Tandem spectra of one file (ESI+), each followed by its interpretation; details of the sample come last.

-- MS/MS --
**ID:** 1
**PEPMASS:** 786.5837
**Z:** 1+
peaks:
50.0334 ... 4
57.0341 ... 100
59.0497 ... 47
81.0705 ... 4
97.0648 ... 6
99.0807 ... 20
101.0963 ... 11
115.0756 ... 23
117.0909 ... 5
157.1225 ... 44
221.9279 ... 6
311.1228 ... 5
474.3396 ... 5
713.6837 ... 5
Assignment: Fragments with one fitting formula: 157.1225 C9H17O2+, 117.0909 C6H13O2+, 115.0756 C6H11O2+, 101.0963 C6H13O+, 99.0807 C6H11O+, 97.0648 C6H9O+, 59.0497 C3H7O+, 57.0341 C3H5O+. RT 674 s.

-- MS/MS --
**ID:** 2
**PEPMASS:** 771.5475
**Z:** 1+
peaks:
57.0341 ... 100 C3H5O+
59.0497 ... 36 C3H7O+
81.0703 ... 5 C6H9+
87.0438 ... 4
89.0597 ... 4 C4H9O2+
91.8856 ... 3
97.0650 ... 7 C6H9O+
99.0806 ... 14 C6H11O+
101.0961 ... 4
115.0756 ... 20 C6H11O2+
116.1237 ... 3
133.0859 ... 5 C6H13O3+
157.1224 ... 38 C9H17O2+
271.9272 ... 3
Assignment: Ion formula probably C39H79O14+. This ion alone may not settle the call. RT 662 s.

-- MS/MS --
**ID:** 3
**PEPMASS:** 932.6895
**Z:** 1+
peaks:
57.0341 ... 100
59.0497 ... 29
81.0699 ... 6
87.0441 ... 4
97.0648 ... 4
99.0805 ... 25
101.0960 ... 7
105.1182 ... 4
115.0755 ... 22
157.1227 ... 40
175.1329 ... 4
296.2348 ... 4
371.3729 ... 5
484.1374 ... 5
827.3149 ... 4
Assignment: Fragments with one fitting formula: 157.1227 C9H17O2+, 115.0755 C6H11O2+, 101.0960 C6H13O+, 99.0805 C6H11O+, 81.0699 C6H9+, 59.0497 C3H7O+, 57.0341 C3H5O+. RT 702 s.

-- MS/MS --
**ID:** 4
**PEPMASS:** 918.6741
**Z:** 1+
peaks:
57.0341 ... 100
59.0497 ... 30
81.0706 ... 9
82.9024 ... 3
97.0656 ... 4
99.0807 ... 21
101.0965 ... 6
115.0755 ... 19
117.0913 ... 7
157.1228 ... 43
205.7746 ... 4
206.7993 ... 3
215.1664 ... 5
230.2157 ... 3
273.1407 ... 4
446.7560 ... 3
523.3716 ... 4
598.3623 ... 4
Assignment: Fragments with one fitting formula: 157.1228 C9H17O2+, 117.0913 C6H13O2+, 115.0755 C6H11O2+, 101.0965 C6H13O+, 99.0807 C6H11O+, 81.0706 C6H9+, 59.0497 C3H7O+, 57.0341 C3H5O+. RT 691 s.

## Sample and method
Acquired on: Q Exactive
Material: Buns
Method: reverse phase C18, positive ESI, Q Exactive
Extract: methanol-water 1:1
Title: Burger ingredients common human diet
